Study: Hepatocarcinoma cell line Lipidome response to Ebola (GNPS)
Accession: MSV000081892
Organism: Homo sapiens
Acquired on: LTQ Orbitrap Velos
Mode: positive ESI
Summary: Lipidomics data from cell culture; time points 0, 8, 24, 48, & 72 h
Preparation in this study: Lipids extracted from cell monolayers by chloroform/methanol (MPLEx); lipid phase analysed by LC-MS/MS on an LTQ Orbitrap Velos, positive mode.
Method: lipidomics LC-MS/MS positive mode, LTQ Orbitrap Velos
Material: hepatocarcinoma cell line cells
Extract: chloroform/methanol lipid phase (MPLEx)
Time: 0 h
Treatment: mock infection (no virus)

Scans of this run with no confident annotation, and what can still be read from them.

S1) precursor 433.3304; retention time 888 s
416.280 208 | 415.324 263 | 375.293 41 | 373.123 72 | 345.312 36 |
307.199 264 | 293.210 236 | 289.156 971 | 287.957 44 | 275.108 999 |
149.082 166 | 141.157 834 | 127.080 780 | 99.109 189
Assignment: Tentative composition C27H45O4+. Much of the strong signal is not assigned to this ion.

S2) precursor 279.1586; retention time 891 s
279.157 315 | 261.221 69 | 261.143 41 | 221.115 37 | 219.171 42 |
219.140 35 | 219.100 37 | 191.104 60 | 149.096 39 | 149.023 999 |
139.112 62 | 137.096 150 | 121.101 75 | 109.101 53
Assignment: Fragments: 149.023 C8H5O3+, 137.096 C9H13O+. Likely formula C16H22O4 ([M+H]+, ion C16H23O4+). Class: Benzene and substituted derivatives.
Chance of each structure for C16H22O4 [M+H]+: Dibutyl phthalate, CCCCOC(=O)c1ccccc1C(=O)OCCCC: 0.14; Octyl hydrogen phthalate, CCCCCCCCOC(=O)c1ccccc1C(=O)O: 0.04; Diisobutyl phthalate, CC(C)COC(=O)c1ccccc1C(=O)OCC(C)C: 0.04; not listed: 0.78

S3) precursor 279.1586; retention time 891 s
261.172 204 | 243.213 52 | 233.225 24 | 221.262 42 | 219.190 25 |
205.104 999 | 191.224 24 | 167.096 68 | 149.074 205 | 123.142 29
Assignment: Ion formula C16H23O4+; adduct and structure open. This scan alone may not settle the call. Much of the strong signal is not assigned to this ion.

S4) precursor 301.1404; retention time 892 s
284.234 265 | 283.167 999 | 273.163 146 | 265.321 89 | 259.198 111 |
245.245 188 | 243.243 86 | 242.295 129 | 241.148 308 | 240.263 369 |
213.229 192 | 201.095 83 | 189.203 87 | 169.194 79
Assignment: Ion formula C16H22NaO4+; adduct and structure open. Another ion of the same compound would help confirm this. Much of the strong signal is not assigned to this ion.

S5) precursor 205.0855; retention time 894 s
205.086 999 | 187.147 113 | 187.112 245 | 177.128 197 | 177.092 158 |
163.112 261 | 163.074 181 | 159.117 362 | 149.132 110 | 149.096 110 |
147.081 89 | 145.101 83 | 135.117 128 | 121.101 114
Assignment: Mass differences fit CO to 177.092, C2H2O to 163.074. Tentative composition C12H13O3+. This scan alone may not settle the call.

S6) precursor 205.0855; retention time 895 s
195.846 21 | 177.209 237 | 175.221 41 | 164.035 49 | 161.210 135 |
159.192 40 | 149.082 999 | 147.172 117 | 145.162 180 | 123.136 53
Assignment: Tentative composition C12H13O3+. This scan alone may not settle the call. Much of the strong signal is not assigned to this ion.

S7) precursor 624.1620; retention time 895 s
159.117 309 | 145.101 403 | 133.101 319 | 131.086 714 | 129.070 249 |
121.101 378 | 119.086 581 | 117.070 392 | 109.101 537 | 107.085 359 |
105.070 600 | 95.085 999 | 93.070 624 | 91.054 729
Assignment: Low-mass fragments fit 131.086 C10H11+, 95.085 C7H11+, 91.054 C7H7+. Often a marker: 91.054 (benzyl or tropylium); isomers are possible. Formula candidates: C20H34NO21+ (93% of fragment height).

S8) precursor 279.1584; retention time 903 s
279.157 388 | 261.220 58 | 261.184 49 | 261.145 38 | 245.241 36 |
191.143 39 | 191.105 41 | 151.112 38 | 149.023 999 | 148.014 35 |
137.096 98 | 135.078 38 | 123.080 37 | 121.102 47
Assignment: Fragment formulas: 149.023 C8H5O3+, 137.096 C9H13O+, 121.102 C9H13+. Likely formula C16H22O4 ([M+H]+, ion C16H23O4+). Class: Benzene and substituted derivatives.
Chance of each structure for C16H22O4 [M+H]+: Dibutyl phthalate, CCCCOC(=O)c1ccccc1C(=O)OCCCC: 0.09; Octyl hydrogen phthalate, CCCCCCCCOC(=O)c1ccccc1C(=O)O: 0.04; Diisobutyl phthalate, CC(C)COC(=O)c1ccccc1C(=O)OCC(C)C: 0.04; not listed: 0.83

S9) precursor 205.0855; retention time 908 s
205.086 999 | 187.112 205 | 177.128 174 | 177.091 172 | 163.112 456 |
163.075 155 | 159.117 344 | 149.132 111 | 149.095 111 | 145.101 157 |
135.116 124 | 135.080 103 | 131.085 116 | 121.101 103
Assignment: Mass differences fit CO to 177.091, C2H2O to 163.075, C2H2O3 to 131.085. Tentative composition C12H13O3+. This scan alone may not settle the call.

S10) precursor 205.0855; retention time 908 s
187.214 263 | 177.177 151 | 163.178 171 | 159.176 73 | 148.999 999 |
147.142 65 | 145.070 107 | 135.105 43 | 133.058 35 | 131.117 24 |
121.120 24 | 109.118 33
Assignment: Tentative composition C12H13O3+. This scan alone may not settle the call. Much of the strong signal is not assigned to this ion.

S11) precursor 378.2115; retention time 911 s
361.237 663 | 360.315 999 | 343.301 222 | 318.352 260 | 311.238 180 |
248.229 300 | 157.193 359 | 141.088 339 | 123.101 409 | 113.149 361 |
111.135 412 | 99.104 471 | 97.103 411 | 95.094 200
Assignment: No confident match or formula.

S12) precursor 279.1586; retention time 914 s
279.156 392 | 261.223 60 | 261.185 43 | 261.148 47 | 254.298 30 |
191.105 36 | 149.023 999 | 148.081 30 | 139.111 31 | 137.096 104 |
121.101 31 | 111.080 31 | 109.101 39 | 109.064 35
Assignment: Fragments: 261.148 C16H21O3+, 149.023 C8H5O3+, 137.096 C9H13O+. Likely formula C16H22O4 ([M+H]+, ion C16H23O4+). Class: Benzene and substituted derivatives.
Chance of each structure for C16H22O4 [M+H]+: Dibutyl phthalate, CCCCOC(=O)c1ccccc1C(=O)OCCCC: 0.30; Diisobutyl phthalate, CC(C)COC(=O)c1ccccc1C(=O)OCC(C)C: 0.07; MEHP, CCCCC(CC)COC(=O)c1ccccc1C(=O)O: 0.05; not listed: 0.58

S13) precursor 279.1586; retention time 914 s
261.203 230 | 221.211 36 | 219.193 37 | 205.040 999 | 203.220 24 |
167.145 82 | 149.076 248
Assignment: Ion formula C16H23O4+; adduct and structure open. This scan alone may not settle the call. Much of the strong signal is not assigned to this ion.

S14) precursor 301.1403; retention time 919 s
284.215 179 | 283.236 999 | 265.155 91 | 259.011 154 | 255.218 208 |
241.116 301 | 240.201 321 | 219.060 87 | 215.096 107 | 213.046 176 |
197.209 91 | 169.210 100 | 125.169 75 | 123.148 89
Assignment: Tentative composition C16H22NaO4+. Much of the strong signal is not assigned to this ion.

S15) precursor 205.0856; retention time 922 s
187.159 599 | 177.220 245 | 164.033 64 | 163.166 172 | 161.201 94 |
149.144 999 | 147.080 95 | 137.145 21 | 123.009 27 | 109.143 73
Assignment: Tentative composition C12H13O3+. This scan alone may not settle the call. Much of the strong signal is not assigned to this ion.

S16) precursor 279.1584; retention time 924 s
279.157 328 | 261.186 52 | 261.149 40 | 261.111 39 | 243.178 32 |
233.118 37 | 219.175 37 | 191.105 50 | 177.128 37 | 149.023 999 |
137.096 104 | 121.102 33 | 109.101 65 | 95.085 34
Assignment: Peaks explained: 149.023 C8H5O3+, 137.096 C9H13O+. Likely formula C16H22O4 ([M+H]+, ion C16H23O4+). Class: Benzene and substituted derivatives.
Chance of each structure for C16H22O4 [M+H]+: Dibutyl phthalate, CCCCOC(=O)c1ccccc1C(=O)OCCCC: 0.30; Diisobutyl phthalate, CC(C)COC(=O)c1ccccc1C(=O)OCC(C)C: 0.07; MEHP, CCCCC(CC)COC(=O)c1ccccc1C(=O)O: 0.05; not listed: 0.58

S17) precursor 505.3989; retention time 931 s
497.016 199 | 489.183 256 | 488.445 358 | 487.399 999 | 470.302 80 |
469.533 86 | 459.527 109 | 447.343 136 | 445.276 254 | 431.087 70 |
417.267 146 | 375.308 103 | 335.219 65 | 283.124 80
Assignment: Tentative composition C30H53N2O4+. This scan alone may not settle the call. Much of the strong signal is not assigned to this ion.

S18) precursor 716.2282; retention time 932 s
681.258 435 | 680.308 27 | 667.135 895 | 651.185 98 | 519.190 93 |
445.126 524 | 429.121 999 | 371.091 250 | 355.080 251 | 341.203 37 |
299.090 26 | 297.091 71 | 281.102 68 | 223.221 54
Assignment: Likely siloxane background ion. This scan alone may not settle the call.

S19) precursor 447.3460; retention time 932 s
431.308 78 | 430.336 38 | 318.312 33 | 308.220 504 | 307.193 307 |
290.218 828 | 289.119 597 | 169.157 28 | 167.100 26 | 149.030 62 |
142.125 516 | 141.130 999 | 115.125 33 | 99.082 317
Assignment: Tentative composition C28H47O4+. This scan alone may not settle the call. Much of the strong signal is not assigned to this ion.

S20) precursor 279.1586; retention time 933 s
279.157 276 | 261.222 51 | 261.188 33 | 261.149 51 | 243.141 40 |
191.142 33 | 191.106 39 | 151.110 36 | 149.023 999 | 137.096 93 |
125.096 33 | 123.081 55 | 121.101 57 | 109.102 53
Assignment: Fragments: 149.023 C8H5O3+, 137.096 C9H13O+. Likely formula C16H22O4 ([M+H]+, ion C16H23O4+). Class: Benzene and substituted derivatives.
Chance of each structure for C16H22O4 [M+H]+: Dibutyl phthalate, CCCCOC(=O)c1ccccc1C(=O)OCCCC: 0.30; Diisobutyl phthalate, CC(C)COC(=O)c1ccccc1C(=O)OCC(C)C: 0.07; MEHP, CCCCC(CC)COC(=O)c1ccccc1C(=O)O: 0.05; not listed: 0.58

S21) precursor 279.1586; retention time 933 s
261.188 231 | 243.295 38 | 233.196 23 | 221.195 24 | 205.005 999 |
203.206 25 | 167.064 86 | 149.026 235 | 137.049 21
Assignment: Ion formula C16H23O4+; adduct and structure open. This scan alone may not settle the call. Much of the strong signal is not assigned to this ion.

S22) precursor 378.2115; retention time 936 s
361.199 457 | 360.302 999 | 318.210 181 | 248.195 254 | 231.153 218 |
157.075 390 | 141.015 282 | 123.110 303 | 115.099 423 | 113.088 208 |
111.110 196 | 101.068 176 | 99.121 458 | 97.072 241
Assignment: No annotation.

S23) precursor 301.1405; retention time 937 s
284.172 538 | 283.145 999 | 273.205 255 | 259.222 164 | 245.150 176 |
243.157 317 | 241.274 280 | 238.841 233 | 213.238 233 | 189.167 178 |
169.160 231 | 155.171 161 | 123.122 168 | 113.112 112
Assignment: Ion formula C16H22NaO4+; adduct and structure open. Another ion of the same compound would help confirm this. Much of the strong signal is not assigned to this ion.

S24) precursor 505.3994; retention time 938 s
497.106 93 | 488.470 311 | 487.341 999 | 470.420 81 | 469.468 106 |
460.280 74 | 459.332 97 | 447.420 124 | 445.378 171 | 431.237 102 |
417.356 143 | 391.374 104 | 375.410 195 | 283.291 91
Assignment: Tentative composition C30H53N2O4+. This scan alone may not settle the call. Much of the strong signal is not assigned to this ion.

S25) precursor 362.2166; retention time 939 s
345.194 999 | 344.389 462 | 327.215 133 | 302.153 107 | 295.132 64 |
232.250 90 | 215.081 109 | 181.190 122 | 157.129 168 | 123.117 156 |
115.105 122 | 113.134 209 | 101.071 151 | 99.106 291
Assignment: Ion formula C17H32NO7+; adduct and structure open. This scan alone may not settle the call. Much of the strong signal is not assigned to this ion.

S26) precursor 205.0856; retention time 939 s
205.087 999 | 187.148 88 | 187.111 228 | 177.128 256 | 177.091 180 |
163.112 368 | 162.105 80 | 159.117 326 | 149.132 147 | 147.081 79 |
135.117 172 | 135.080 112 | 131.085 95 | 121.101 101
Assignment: Mass differences fit CO to 177.091, C2H2O3 to 131.085. Tentative composition C12H13O3+. This scan alone may not settle the call.

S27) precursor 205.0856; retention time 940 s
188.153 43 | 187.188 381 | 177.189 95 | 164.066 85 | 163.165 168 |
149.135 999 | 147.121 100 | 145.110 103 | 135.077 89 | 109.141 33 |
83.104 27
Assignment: Tentative composition C12H13O3+. This scan alone may not settle the call. Much of the strong signal is not assigned to this ion.

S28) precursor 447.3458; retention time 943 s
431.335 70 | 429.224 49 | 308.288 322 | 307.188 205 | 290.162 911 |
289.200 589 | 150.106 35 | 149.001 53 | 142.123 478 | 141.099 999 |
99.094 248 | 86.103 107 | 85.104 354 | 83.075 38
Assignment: Tentative composition C28H47O4+. This scan alone may not settle the call. Much of the strong signal is not assigned to this ion.

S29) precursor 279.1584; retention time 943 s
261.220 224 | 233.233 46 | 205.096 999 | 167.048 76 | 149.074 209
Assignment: Ion formula C16H23O4+; adduct and structure open. This scan alone may not settle the call. Much of the strong signal is not assigned to this ion.
